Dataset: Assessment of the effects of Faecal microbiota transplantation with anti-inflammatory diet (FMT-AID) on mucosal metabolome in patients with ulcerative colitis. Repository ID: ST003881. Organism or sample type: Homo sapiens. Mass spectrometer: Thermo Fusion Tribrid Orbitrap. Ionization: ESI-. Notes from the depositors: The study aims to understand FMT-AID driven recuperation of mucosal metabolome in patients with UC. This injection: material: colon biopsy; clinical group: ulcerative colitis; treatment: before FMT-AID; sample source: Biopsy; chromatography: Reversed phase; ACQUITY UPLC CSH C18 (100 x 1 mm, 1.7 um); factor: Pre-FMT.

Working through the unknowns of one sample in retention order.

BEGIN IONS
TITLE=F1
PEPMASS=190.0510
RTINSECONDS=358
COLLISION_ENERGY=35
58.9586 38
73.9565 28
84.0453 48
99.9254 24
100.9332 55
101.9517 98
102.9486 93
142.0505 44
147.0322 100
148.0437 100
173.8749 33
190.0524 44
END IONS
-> Ion formula C10H8NO3-; adduct and structure open. This scan alone may not settle the call. Much of the strong signal is not assigned to this ion. The spectrum may be mixed.

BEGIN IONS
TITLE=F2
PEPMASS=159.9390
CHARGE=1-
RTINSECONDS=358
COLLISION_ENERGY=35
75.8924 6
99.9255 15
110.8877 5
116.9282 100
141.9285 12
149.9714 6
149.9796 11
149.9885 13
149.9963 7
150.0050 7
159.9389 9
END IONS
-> Reads as inorganic or metal-containing ion.

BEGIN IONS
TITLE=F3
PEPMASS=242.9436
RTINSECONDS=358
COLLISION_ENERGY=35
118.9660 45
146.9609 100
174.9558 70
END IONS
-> Reads as inorganic or metal-containing ion. This scan alone may not settle the call.

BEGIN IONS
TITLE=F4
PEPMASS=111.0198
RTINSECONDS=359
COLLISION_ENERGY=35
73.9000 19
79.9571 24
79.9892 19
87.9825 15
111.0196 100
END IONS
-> Reads as inorganic or metal-containing ion.

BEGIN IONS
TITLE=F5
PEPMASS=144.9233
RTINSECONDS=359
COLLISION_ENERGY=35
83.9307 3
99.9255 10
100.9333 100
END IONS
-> Reads as inorganic or metal-containing ion.

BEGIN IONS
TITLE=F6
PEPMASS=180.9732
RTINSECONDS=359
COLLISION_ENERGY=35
53.9418 5
81.9802 5
92.9197 10
92.9935 51
112.9853 100 C2F3O2- loss of CHNaO2
117.9928 5
136.9833 35 C2HF3NaO2- loss of CO2
167.1764 6
173.8781 6
END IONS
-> [M-H+HCOONa]- of C2HF3O2; best candidate, uncertain: Trifluoroacetic acid, O=C(O)C(F)(F)F. This ion alone may not settle the call. The spectrum may be mixed.

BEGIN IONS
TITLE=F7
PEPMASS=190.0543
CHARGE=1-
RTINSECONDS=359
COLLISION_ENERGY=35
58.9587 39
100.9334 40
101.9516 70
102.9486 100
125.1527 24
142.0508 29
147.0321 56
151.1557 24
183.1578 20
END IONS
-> Ion formula C7H12NO3S-; adduct and structure open. This scan alone may not settle the call. Much of the strong signal is not assigned to this ion.

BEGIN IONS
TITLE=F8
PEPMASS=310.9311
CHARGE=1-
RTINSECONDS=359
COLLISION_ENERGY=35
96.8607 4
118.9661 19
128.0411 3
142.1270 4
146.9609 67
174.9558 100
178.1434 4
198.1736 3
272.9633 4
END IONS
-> Reads as inorganic or metal-containing ion.
